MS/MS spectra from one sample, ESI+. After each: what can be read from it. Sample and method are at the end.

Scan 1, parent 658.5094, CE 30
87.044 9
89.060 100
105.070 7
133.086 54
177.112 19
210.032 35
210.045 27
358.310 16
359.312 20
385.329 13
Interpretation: Ion C33H72NO11+, likely [M+NH4]+ of C33H68O11; structure open. Confidence 0.74. Retention 10.7 min.
Chance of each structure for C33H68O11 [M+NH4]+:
- 37% C13-Alcohol-10-ethoxylate, CCCCCCCCCCCCCOCCOCCOCCOCCOCCOCCOCCOCCOCCOCCO
- 63% something else
Assigned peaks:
- 87.044: C4H7O2+
- 89.060: C4H9O2+
- 105.070: C8H9+
- 133.086: C6H13O3+
- 177.112: C8H17O4+
- 358.310: C24H40NO+

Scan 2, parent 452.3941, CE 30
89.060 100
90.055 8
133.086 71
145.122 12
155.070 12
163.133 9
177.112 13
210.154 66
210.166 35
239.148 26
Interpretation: Ion C24H54NO6+, likely [M+NH4]+ of C24H50O6; structure open. Confidence 0.72. Retention 10.5 min.
Chance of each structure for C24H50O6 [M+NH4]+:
- 39% CCCCCCCCCCCCCCOCCOCCOCCOCCOCCO
- 11% CCCCCCCCCCOCCOCCOCCOCCOCCOCCCC
- 50% something else
Assigned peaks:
- 145.122: C8H17O2+
- 155.070: C8H11O3+
- 163.133: C8H19O3+
- 239.148: C10H23O6+

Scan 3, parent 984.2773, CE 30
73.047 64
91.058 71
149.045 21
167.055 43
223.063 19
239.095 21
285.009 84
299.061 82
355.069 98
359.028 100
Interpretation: Likely siloxane background ion. Confidence 0.95. Retention 10.6 min.

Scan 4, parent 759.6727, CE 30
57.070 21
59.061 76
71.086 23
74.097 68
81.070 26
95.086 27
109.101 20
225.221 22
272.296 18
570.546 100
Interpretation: By mass alone: 109.101 C8H13+, 95.086 C7H11+, 81.070 C6H9+, 74.097 C4H12N+, 71.086 C5H11+. No formula scored well. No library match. The spectrum may be mixed. Retention 10.5 min.

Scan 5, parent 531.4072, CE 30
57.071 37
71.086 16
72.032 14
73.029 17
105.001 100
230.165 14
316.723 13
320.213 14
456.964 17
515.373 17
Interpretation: [M+H]+ of C30H58O5S; a weak lead is Didodecyl 3,3'-sulphinylbispropionate, CCCCCCCCCCCCOC(=O)CC[S+]([O-])CCC(=O)OCCCCCCCCCCCC or something close to it. Confidence 0.53. Retention 10.4 min.
Chance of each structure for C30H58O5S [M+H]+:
- 53% Didodecyl 3,3'-sulphinylbispropionate, CCCCCCCCCCCCOC(=O)CC[S+]([O-])CCC(=O)OCCCCCCCCCCCC
- 47% something else
Assigned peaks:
- 57.071: C4H9+
- 71.086: C5H11+
- 73.029: C3H5O2+
- 105.001: C3H5O2S+

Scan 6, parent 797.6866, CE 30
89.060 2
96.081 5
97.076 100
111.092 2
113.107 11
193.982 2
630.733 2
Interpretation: By mass alone: 113.107 C6H13N2+, 97.076 C5H9N2+, 96.081 C6H10N+. No formula scored well. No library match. Retention 10.5 min.

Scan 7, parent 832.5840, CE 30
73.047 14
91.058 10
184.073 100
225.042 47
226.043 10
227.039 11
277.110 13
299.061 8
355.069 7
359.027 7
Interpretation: Likely the lipid PC 40:7 (C48H82NO8P, [M+H]+). Confidence 0.74. The spectrum may be mixed. Retention 10.4 min.
Assigned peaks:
- 184.073: C5H15NO4P+
- 225.042: C13H7NO3+•
- 277.110: C18H15NO2+•

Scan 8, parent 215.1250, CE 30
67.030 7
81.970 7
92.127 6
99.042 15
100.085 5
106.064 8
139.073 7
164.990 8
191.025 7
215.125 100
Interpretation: Ion formula probably C9H20NaO4+. This scan alone may not settle the call. Retention 10.4 min.

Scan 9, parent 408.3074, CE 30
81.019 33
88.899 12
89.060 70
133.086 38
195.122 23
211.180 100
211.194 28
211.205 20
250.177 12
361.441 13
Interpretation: By mass alone: 133.086 C6H13O3+, 89.060 C4H9O2+. Often a marker: 133.086 (polyethylene glycol unit), 89.060 (polyethylene glycol unit); isomers are possible. No formula scored well. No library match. The spectrum may be mixed. Retention 10.7 min.

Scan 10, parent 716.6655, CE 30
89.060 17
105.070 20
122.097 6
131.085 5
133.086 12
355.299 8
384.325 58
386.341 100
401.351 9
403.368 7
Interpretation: By mass alone: 133.086 C6H13O3+, 131.085 C10H11+, 122.097 C8H12N+, 105.070 C8H9+, 89.060 C4H9O2+. Often a marker: 89.060 (polyethylene glycol unit); isomers are possible. No formula scored well. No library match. Retention 10.7 min.

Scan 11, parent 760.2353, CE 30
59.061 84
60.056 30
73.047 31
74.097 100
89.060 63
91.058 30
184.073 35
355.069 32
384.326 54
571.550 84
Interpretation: By mass alone: 89.060 C4H9O2+, 74.097 C4H12N+. Often a marker: 89.060 (polyethylene glycol unit); isomers are possible. No formula scored well. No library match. The spectrum may be mixed. Retention 10.6 min.

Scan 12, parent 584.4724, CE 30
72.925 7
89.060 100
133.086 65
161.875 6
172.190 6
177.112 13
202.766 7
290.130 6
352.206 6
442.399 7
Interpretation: [M+NH4]+ of C30H62O9; a weak lead is CCCCCCCCCCCCCCOCCOCCOCCOCCOCCOCCOCCOCCO or something close to it. Likely class: Organooxygen compounds. Confidence 0.52. Retention 10.7 min.
Chance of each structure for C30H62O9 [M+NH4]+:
- 44% CCCCCCCCCCCCCCOCCOCCOCCOCCOCCOCCOCCOCCO
- 56% something else
Assigned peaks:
- 89.060: C4H9O2+
- 133.086: C6H13O3+
- 177.112: C8H17O4+

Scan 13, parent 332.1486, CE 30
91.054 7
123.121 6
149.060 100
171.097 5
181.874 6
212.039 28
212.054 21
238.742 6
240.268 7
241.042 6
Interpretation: Ion formula probably C18H22NO5+. Confidence 0.58. Retention 10.5 min.
Assigned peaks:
- 91.054: C7H7+
- 149.060: C9H9O2+

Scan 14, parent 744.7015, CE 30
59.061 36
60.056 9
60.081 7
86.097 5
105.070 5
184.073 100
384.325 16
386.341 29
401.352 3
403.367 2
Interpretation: By mass alone: 105.070 C8H9+, 86.097 C5H12N+. No formula scored well. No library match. Retention 10.6 min.

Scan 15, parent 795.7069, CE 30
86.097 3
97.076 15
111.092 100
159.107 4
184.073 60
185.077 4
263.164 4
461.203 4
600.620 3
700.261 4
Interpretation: By mass alone: 111.092 C6H11N2+, 97.076 C5H9N2+. No formula scored well. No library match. Retention 10.7 min.

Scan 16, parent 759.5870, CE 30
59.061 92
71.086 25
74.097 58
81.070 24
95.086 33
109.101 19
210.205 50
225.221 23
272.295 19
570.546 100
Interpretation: By mass alone: 109.101 C8H13+, 95.086 C7H11+, 81.070 C6H9+, 74.097 C4H12N+, 71.086 C5H11+. No formula scored well. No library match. Retention 10.5 min.

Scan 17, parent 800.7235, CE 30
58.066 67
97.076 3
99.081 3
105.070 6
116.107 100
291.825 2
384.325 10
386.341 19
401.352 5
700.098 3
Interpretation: By mass alone: 116.107 C6H14NO+, 105.070 C8H9+. No formula scored well. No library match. Retention 10.6 min.

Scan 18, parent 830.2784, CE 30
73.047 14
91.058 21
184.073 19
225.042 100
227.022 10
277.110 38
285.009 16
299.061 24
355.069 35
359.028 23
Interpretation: Likely siloxane background ion. Confidence 0.95. Retention 10.4 min.

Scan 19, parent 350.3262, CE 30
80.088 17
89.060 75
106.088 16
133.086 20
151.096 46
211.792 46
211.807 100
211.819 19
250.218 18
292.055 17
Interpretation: Ion formula probably C19H44NO4+. The call may need more than this one scan. Much of the strong signal is not assigned to this ion. Retention 10.6 min.

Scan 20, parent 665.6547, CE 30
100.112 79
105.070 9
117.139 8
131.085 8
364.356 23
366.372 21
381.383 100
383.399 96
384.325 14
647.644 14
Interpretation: Ion C42H85N2O3+, likely [M+H]+ of C42H84N2O3; structure open. Retention 10.7 min.

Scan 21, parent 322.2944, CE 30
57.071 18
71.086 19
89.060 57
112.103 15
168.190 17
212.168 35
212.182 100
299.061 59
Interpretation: By mass alone: 89.060 C4H9O2+, 71.086 C5H11+. Often a marker: 89.060 (polyethylene glycol unit); isomers are possible. No formula scored well. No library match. Retention 10.6 min.

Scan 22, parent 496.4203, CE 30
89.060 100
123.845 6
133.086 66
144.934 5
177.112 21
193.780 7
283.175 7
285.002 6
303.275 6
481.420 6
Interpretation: Ion C26H58NO7+, likely [M+NH4]+ of C26H54O7; structure open. Confidence 0.88. Retention 10.7 min.
Chance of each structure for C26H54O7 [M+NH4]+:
- 30% 3,6,9,12,15,18-Hexaoxadotriacontan-1-ol, CCCCCCCCCCCCCCOCCOCCOCCOCCOCCOCCO
- 7% CCCCCCCCCCCCC(C)OCCOCCOCCOCCOCCOCCO (in silico)
- 63% something else
Assigned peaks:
- 283.175: C12H27O7+

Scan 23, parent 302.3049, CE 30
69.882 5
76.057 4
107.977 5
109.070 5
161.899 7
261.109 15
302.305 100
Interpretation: Ion formula probably C18H40NO2+. Retention 10.5 min.

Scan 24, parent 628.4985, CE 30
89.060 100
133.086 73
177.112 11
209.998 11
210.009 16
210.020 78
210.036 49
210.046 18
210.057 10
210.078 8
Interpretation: Ion C32H70NO10+, likely [M+NH4]+ of C32H66O10; structure open. Confidence 0.74. Retention 10.7 min.
Chance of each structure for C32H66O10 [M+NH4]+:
- 41% CCCCCCCCCCCCCCOCCOCCOCCOCCOCCOCCOCCOCCOCCO
- 6% CCCCCCCCOCCOCCOCCOCCOCCOCCOCCOCCOCCOCCCCCC
- 6% CCCCCCCOCCOCCOCCOCCOCCOCCOCCOCCOCCOCCCCCCC
- 47% something else
Assigned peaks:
- 89.060: C4H9O2+
- 133.086: C6H13O3+
- 177.112: C8H17O4+

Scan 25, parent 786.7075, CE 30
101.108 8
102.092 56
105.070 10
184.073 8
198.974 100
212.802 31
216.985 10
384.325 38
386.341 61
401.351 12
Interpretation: By mass alone: 105.070 C8H9+, 102.092 C5H12NO+, 101.108 C5H13N2+. No formula scored well. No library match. Retention 10.5 min.

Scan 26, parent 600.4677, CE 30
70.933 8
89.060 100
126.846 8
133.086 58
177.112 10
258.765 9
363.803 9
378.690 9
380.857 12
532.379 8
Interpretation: Likely Polidocanol, CCCCCCCCCCCCOCCOCCOCCOCCOCCOCCOCCOCCOCCO or a close isomer (C30H62O10, [M+NH4]+). This scan alone may not settle the call. Confidence 0.82. Retention 10.5 min.
Chance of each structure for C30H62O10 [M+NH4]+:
- 82% Polidocanol, CCCCCCCCCCCCOCCOCCOCCOCCOCCOCCOCCOCCOCCO
- 18% something else
Assigned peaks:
- 89.060: C4H9O2+
- 133.086: C6H13O3+
- 177.112: C8H17O4+

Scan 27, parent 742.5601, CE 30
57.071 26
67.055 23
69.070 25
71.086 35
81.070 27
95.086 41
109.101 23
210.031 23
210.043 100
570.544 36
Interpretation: By mass alone: 109.101 C8H13+, 95.086 C7H11+, 81.070 C6H9+, 71.086 C5H11+, 69.070 C5H9+, 67.055 C5H7+. No formula scored well. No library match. Retention 10.5 min.

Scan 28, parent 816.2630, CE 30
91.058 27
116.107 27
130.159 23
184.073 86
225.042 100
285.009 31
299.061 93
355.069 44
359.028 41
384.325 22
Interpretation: Likely siloxane background ion. Confidence 0.95. Retention 10.7 min.

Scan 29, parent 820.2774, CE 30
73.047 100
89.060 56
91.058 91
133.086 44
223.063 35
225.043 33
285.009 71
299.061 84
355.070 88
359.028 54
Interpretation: By mass alone: 133.086 C6H13O3+, 89.060 C4H9O2+. Often a marker: 133.086 (polyethylene glycol unit), 89.060 (polyethylene glycol unit); isomers are possible. No formula scored well. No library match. Retention 10.6 min.

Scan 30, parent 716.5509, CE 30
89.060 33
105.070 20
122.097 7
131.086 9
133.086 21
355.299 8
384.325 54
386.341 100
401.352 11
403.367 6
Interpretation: Ion formula probably C36H78NO12+. This scan alone may not settle the call. Confidence 0.73. The spectrum may be mixed. Retention 10.5 min.
Assigned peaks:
- 89.060: C4H9O2+
- 105.070: C8H9+
- 131.086: C10H11+
- 133.086: C6H13O3+
- 384.325: C26H42NO+

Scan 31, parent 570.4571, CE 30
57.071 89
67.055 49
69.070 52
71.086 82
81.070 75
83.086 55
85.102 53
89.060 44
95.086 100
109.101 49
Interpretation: Ion formula probably C29H64NO9+. The call may need more than this one scan. Confidence 0.69. The spectrum may be mixed. Retention 10.5 min.
Chance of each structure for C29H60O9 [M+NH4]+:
- 31% CCCCCCCCCCCCCOCCOCCOCCOCCOCCOCCOCCOCCO
- 3% CC(C)CCCCCCCCCCOCCOCCOCCOCCOCCOCCOCCOCCO
- 66% something else
Assigned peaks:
- 57.071: C4H9+
- 67.055: C5H7+
- 69.070: C5H9+
- 71.086: C5H11+
- 81.070: C6H9+
- 83.086: C6H11+
- 85.102: C6H13+
- 89.060: C4H9O2+
- 95.086: C7H11+
- 109.101: C8H13+

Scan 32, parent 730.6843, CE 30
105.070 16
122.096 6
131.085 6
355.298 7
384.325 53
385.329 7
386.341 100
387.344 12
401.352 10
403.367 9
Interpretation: By mass alone: 131.085 C10H11+, 122.096 C8H12N+, 105.070 C8H9+. No formula scored well. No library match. Retention 10.6 min.

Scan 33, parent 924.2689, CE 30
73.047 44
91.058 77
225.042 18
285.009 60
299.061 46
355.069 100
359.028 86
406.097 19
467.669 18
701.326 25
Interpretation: Likely siloxane background ion. Confidence 0.95. Retention 10.6 min.

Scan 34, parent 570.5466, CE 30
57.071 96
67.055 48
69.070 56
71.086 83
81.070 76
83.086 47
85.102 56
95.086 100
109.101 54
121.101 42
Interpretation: By mass alone: 121.101 C9H13+, 109.101 C8H13+, 95.086 C7H11+, 85.102 C6H13+, 83.086 C6H11+, 81.070 C6H9+, 71.086 C5H11+, 69.070 C5H9+, 67.055 C5H7+. No formula scored well. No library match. Retention 10.5 min.

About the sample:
Instrument: Thermo Q Exactive HF-X Orbitrap
Method: reversed phase C30, polarity switching
Run type: pooled QC
Sample: sec fraction: QC Pool; chromatography: Reversed phase; Thermo Accucore C30 (150 x 2.1 mm, 2.6 µm); sample source: Plasma VLDL Fraction
Title: Lipidomics characterization from plasma VLDL fractions isolated from human PNPLA3 wild type and human PNPLA3(I148M) knock in mice.
